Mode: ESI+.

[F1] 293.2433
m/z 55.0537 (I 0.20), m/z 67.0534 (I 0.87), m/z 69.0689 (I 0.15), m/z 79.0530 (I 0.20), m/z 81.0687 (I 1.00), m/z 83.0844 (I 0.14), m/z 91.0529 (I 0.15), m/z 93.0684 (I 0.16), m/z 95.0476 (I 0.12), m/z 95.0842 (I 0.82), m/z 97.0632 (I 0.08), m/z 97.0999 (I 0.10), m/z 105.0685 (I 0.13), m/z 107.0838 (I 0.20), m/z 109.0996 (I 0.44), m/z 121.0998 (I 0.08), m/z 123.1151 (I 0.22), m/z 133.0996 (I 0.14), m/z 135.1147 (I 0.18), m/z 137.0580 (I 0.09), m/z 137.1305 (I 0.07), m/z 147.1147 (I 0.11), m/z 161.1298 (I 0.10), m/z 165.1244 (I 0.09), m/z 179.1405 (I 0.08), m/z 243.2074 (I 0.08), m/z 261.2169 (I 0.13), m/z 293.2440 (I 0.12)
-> Precursor loses CH4O to 261.2169. Fragments with one fitting formula: 67.0534 C5H7+, 55.0537 C4H7+. Observed at 395 s.

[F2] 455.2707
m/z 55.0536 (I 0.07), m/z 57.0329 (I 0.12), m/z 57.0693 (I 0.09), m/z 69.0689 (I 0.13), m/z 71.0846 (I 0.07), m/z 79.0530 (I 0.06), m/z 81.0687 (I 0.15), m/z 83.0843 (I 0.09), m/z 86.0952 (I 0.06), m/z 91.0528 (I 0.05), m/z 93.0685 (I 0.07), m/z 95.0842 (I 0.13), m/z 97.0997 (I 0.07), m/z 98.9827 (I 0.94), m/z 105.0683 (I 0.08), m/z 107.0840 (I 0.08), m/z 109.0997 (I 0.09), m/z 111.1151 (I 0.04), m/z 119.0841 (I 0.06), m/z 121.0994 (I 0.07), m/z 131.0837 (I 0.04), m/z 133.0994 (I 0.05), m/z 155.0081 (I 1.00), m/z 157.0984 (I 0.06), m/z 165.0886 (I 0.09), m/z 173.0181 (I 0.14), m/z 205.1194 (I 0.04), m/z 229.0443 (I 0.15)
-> Fragments with one fitting formula: 71.0846 C5H11+, 57.0693 C4H9+, 57.0329 C3H5O+, 55.0536 C4H7+. Observed at 404 s.

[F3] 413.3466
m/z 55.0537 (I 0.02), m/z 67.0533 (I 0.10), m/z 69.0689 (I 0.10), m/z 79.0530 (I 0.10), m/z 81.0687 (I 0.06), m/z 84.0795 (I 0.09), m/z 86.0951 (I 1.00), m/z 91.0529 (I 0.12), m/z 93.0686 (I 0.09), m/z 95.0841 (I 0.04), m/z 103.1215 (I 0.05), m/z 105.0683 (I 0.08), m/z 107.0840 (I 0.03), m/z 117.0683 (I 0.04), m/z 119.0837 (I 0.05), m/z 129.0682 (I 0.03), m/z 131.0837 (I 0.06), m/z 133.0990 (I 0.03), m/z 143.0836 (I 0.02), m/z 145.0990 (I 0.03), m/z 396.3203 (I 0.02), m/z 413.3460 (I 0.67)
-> Fragments with one fitting formula: 69.0689 C5H9+, 67.0533 C5H7+. Observed at 397 s.

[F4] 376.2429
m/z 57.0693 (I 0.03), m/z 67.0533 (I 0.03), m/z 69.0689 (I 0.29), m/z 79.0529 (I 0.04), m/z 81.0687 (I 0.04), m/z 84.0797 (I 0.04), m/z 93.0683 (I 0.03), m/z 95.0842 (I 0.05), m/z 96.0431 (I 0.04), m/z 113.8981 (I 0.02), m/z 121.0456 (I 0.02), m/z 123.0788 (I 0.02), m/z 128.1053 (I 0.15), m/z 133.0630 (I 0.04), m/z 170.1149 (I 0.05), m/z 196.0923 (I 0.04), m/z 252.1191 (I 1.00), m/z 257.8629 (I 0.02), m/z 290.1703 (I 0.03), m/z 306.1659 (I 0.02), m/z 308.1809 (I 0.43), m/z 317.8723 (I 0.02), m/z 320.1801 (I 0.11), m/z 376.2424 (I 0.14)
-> Precursor loses C4H8 to 320.1801, C5H8 to 308.1809. Fragments with one fitting formula: 69.0689 C5H9+. Observed at 399 s.

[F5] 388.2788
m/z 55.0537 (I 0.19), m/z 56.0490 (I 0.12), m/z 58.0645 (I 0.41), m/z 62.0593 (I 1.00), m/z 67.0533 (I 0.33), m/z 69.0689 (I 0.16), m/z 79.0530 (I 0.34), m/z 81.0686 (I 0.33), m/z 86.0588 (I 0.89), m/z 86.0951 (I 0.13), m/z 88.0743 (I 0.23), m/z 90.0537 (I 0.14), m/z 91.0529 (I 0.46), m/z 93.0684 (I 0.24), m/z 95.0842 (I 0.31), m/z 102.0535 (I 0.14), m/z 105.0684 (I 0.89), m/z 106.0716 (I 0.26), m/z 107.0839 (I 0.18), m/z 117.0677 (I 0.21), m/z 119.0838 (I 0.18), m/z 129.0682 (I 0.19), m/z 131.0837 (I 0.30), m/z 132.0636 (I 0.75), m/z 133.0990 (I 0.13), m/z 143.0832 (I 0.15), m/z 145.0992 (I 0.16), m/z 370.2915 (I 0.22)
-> Fragments with one fitting formula: 67.0533 C5H7+, 62.0593 C2H8NO+, 58.0645 C3H8N+, 56.0490 C3H6N+, 55.0537 C4H7+. Observed at 396 s.

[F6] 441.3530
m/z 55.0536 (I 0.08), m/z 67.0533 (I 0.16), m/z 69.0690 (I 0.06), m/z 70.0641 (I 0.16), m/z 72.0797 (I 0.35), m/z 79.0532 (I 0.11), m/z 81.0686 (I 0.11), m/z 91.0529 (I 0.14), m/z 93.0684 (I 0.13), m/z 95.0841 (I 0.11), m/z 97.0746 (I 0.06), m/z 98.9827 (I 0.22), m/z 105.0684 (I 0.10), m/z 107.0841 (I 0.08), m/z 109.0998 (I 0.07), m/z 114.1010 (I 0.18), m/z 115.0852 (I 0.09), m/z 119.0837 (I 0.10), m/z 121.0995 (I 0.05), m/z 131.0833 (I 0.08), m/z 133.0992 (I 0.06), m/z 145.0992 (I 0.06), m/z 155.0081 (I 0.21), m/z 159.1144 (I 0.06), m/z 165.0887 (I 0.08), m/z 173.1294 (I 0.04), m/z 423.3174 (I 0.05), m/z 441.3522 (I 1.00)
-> Fragments with one fitting formula: 69.0690 C5H9+, 67.0533 C5H7+, 55.0536 C4H7+. Observed at 403 s.

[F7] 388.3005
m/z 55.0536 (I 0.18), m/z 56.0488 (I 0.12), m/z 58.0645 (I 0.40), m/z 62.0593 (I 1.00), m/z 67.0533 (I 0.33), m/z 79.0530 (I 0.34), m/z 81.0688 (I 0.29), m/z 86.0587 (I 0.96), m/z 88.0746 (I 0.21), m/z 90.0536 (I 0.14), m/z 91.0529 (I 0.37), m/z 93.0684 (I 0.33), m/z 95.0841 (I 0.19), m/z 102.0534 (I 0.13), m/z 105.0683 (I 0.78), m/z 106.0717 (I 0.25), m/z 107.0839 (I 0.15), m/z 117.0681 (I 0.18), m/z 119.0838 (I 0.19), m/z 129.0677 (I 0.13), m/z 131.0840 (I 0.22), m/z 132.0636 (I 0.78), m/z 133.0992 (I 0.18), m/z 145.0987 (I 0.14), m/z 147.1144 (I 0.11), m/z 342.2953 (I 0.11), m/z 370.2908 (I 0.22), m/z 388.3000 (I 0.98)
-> Precursor loses H2O to 370.2908, CH2O2 to 342.2953. Fragments with one fitting formula: 62.0593 C2H8NO+, 58.0645 C3H8N+, 56.0488 C3H6N+, 55.0536 C4H7+. Observed at 396 s.

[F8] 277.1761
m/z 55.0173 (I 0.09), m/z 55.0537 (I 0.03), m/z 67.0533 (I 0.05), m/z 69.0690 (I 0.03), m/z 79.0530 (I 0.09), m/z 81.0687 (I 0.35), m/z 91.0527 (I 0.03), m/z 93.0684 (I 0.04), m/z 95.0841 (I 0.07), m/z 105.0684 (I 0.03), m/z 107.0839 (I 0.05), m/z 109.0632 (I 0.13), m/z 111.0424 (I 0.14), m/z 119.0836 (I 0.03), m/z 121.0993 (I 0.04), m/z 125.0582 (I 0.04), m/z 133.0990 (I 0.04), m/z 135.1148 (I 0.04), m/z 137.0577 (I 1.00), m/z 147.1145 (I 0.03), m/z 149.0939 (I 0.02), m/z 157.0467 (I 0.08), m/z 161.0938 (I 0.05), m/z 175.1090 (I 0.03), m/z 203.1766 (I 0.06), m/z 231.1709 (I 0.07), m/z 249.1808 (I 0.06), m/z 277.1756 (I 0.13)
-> Fragments with one fitting formula: 67.0533 C5H7+, 55.0173 C3H3O+. Observed at 399 s.

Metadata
Source: Mus musculus
MS platform: Q Exactive
Study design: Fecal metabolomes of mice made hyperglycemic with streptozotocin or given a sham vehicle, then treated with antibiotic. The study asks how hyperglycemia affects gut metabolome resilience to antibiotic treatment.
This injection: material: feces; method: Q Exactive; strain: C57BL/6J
Title: Hyperglycemic Gut Antibiotic Resilience
Tags: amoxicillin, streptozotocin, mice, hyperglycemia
